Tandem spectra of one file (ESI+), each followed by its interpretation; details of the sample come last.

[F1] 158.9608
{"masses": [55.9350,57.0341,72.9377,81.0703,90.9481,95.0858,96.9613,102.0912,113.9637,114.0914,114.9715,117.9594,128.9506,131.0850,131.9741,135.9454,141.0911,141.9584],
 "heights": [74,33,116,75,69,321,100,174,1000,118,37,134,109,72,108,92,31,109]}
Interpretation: Likely iron adduct ion: FeC3H5NO3+. Observed at 7.8 min.

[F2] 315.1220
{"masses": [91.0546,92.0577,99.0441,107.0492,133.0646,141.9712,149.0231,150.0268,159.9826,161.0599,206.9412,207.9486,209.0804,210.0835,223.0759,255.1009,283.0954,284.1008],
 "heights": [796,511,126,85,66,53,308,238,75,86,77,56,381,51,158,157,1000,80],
 "label": ["C7H7+","","C5H7O2+","C7H7O+","C9H9O+","","C8H5O3+","","","C10H9O2+","","","C11H13O4+","","C15H11O2+ (loss of C3H8O3)","C16H15O3+ (loss of C2H4O2)","C17H15O4+ (loss of CH4O)",""]}
Interpretation: Tentative composition C18H19O5+. Observed at 8.0 min.

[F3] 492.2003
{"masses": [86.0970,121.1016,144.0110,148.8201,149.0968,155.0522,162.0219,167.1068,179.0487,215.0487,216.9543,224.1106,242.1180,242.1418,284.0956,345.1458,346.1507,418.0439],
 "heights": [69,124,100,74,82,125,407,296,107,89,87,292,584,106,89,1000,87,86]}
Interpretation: By mass alone: 149.0968 C10H13O+, 121.1016 C9H13+, 86.0970 C5H12N+. No formula scored well. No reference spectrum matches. Observed at 7.3 min.

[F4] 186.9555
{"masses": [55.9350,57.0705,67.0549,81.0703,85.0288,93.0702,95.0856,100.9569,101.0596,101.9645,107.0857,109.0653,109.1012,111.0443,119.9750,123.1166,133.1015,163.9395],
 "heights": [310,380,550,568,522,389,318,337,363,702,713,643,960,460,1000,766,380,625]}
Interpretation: Reads as inorganic or metal-containing ion. A better scan would help confirm this. Observed at 7.9 min.

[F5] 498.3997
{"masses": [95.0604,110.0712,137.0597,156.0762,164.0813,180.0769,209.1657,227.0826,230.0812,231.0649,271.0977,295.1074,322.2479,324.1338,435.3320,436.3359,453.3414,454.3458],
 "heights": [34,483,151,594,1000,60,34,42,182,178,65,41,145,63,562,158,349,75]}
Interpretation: Mass differences fit C2H7N to 453.3414. By mass alone: 156.0762 C6H10N3O2+. Tentative formulas, best first: C26H52N5O4+ 0.18. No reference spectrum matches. Observed at 7.4 min.

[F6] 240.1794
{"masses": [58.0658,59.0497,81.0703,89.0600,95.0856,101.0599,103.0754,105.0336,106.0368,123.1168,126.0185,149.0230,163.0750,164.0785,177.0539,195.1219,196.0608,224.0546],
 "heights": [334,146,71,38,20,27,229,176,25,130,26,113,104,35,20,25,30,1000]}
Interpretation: The ion is C10H26NO5+. Much of the strong signal is not assigned to this ion. Observed at 7.4 min.

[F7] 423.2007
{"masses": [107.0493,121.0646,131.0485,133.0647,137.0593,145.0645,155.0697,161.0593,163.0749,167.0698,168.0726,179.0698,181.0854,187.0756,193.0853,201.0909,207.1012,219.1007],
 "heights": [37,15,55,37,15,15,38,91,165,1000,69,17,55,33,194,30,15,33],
 "label": ["","","C9H7O+","","","","","C10H9O2+","C10H11O2+","C9H11O3+","","","C10H13O3+","","C11H13O3+","","",""]}
Interpretation: [M+H]+ of C22H30O8; best candidate, uncertain: 5,5'-Dimethoxysecoisolariciresinol, COc1cc(CC(CO)C(CO)Cc2cc(OC)c(O)c(OC)c2)cc(OC)c1O. Observed at 7.6 min.
Structure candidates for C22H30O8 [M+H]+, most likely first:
5,5'-Dimethoxysecoisolariciresinol, COc1cc(CC(CO)C(CO)Cc2cc(OC)c(O)c(OC)c2)cc(OC)c1O (0.56)
COc1cc(CC(O)C(O)CC(O)CCc2cc(OC)c(O)c(OC)c2)ccc1O (0.04)
none of these (0.40)

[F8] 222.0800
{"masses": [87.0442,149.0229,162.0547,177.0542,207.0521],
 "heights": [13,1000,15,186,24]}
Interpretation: Reads as metal adduct ion. Observed at 7.2 min.

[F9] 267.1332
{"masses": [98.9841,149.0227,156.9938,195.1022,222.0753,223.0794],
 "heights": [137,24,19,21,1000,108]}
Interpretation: Mass differences fit C2H7N to 222.0753. Tentative formulas, best first: C13H19N2O4+ 0.44. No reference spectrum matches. Observed at 7.3 min.

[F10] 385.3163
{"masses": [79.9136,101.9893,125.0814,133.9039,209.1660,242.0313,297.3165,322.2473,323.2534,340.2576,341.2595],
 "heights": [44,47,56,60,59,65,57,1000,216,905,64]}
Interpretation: By mass alone: 125.0814 C5H9N4+. Tentative formulas, best first: C20H41N4O3+ 0.20. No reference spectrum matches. Observed at 7.2 min.

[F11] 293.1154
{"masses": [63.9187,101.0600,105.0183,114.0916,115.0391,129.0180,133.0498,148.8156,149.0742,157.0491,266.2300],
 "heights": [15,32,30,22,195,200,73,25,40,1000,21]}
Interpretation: By mass alone: 115.0391 C5H7O3+. Tentative formulas, best first: C12H22O6P+ 0.11. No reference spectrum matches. Observed at 6.9 min.

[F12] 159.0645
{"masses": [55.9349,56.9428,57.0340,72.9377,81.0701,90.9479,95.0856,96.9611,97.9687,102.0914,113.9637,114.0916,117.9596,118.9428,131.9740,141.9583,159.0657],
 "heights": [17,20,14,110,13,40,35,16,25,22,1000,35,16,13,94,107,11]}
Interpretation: The ion is C7H11O4+. Possibly formed in the source. Much of the strong signal is not assigned to this ion. Observed at 7.2 min.

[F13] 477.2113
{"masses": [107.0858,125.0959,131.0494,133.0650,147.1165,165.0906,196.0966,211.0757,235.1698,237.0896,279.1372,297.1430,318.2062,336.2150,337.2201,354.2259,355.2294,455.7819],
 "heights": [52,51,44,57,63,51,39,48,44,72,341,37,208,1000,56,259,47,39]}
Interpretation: Tentative composition C25H33O9+. A better scan would help confirm this. Much of the strong signal is not assigned to this ion. Observed at 7.7 min.

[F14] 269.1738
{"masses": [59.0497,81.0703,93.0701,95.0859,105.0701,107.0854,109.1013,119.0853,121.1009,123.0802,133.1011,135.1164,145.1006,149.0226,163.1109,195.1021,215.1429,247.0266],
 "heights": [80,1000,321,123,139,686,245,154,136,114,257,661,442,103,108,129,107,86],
 "label": ["C3H7O+","C6H9+","C7H9+","C7H11+","C8H9+","C8H11+","C8H13+","C9H11+","C9H13+","C8H11O+","C10H13+","C10H15+","C11H13+","","C11H15O+","C11H15O3+ (loss of C4H10O)","C15H19O+ (loss of 3 H2O)",""]}
Interpretation: Likely formula C15H24O4 ([M+H]+, ion C15H25O4+). Observed at 7.7 min.

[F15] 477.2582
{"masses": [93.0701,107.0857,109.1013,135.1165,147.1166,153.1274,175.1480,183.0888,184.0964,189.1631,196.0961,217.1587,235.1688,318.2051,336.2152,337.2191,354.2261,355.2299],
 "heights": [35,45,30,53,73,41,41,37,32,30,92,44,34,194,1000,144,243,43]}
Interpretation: By mass alone: 147.1166 C11H15+, 135.1165 C10H15+. No formula scored well. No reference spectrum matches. Observed at 7.6 min.

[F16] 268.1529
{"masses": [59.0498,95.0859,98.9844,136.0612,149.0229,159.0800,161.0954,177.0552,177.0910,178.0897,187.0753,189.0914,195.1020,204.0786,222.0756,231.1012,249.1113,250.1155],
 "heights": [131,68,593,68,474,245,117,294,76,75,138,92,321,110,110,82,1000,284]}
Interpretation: By mass alone: 95.0859 C7H11+, 59.0498 C3H7O+. No formula scored well. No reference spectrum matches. Observed at 7.5 min.

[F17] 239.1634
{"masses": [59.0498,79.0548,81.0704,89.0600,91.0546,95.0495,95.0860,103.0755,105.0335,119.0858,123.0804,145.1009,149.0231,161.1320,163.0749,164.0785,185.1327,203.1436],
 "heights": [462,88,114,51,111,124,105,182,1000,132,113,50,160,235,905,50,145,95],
 "label": ["C3H7O+","C6H7+","C6H9+","","C7H7+","C6H7O+","C7H11+","C5H11O2+","C7H5O+","C9H11+","C8H11O+","C11H13+ (loss of C3H10O3)","","C12H17+ (loss of C2H6O3)","","","C14H17+ (loss of 3 H2O)","C14H19O+ (loss of 2 H2O)"]}
Interpretation: Likely formula C14H22O3 ([M+H]+, ion C14H23O3+). Observed at 8.0 min.

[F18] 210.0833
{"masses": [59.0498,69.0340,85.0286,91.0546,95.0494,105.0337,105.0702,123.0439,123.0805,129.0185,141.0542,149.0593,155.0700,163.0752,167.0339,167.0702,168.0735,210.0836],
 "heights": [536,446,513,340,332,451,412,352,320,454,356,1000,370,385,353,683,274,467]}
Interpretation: Tentative composition C11H13O4+. What was isolated is the M+1 isotope of that ion. Observed at 7.9 min.

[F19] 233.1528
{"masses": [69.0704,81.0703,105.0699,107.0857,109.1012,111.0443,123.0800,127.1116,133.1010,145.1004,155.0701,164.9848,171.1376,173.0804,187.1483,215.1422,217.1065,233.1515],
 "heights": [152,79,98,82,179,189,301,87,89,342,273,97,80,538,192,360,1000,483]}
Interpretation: The ion is C15H21O2+. Observed at 7.7 min.

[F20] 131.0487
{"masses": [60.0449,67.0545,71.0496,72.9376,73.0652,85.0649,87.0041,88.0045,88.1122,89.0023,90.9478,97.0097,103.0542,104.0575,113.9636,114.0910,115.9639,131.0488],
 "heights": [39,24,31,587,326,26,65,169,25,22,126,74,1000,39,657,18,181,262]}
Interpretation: The ion is C9H7O+. Much of the strong signal is not assigned to this ion. Observed at 7.6 min.

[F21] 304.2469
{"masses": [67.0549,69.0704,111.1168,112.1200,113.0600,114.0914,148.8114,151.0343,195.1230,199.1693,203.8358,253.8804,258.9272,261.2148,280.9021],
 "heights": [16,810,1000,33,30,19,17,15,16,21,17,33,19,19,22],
 "label": ["","C5H9+","C8H15+","","","","","","","","","","","",""]}
Interpretation: [M+NH4]+ of C16H30O4, probably 2,2,4-Trimethyl-1,3-pentadienol diisobutyrate, CC(C)C(=O)OCC(C)(C)C(OC(=O)C(C)C)C(C)C. Class: Carboxylic acids and derivatives. Observed at 7.2 min.
Structure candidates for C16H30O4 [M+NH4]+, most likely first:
2,2,4-Trimethyl-1,3-pentadienol diisobutyrate, CC(C)C(=O)OCC(C)(C)C(OC(=O)C(C)C)C(C)C (0.74)
none of these (0.26)

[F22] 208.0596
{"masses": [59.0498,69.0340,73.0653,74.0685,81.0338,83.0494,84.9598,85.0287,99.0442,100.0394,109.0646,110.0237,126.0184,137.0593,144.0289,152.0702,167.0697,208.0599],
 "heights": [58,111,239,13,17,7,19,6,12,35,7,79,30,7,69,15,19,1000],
 "label": ["","C4H5O+","","","C5H5O+","","","","C5H7O2+","C4H6NO2+","","C5H4NO2+ (loss of C5H6O2)","C5H4NO3+ (loss of C5H6O)","","C5H6NO4+ (loss of C5H4)","C8H10NO2+ (loss of C2O2)","","precursor"]}
Interpretation: The ion is C10H10NO4+. Observed at 7.3 min.

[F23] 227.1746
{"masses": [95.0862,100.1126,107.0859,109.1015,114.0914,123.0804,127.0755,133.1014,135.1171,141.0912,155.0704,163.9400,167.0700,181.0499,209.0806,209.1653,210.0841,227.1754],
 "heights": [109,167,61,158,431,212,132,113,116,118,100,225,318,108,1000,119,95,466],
 "label": ["C7H11+","C6H14N+","C8H11+","C8H13+","C6H12NO+","C8H11O+","C7H11O2+","C10H13+ (loss of C2H10N2O2)","C10H15+ (loss of C2H8N2O2)","C8H13O2+ (loss of C4H10N2)","","","","","","C12H21N2O+ (loss of H2O)","","precursor"]}
Interpretation: Tentative composition C12H23N2O2+. Observed at 7.3 min.

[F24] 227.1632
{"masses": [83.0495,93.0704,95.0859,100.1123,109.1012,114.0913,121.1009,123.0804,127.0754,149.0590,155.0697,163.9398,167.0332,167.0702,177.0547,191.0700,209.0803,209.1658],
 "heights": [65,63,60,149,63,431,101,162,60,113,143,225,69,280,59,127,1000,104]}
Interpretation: Likely formula C13H22O3 ([M+H]+, ion C13H23O3+). Much of the strong signal is not assigned to this ion. Observed at 7.3 min.

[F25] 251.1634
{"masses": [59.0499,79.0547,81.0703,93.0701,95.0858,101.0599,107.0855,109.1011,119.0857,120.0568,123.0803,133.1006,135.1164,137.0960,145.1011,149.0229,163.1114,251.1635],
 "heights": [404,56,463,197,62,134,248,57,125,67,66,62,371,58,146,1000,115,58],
 "label": ["C3H7O+","C6H7+","C6H9+","C7H9+","C7H11+","C5H9O2+","C8H11+","C8H13+","C9H11+","","C8H11O+","C10H13+","C10H15+","C9H13O+","C11H13+","","C11H15O+ (loss of C4H8O2)","precursor"]}
Interpretation: Likely formula C15H22O3 ([M+H]+, ion C15H23O3+). Observed at 7.7 min.

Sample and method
Listed for the study as a whole: Bacteria, Fungi
Mass spectrometer: Q Exactive Plus
Preparation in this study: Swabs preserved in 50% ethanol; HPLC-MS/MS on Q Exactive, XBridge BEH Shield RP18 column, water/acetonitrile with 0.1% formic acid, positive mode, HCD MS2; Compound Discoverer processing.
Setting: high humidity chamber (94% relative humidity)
Material: building material coupon swab
Dataset: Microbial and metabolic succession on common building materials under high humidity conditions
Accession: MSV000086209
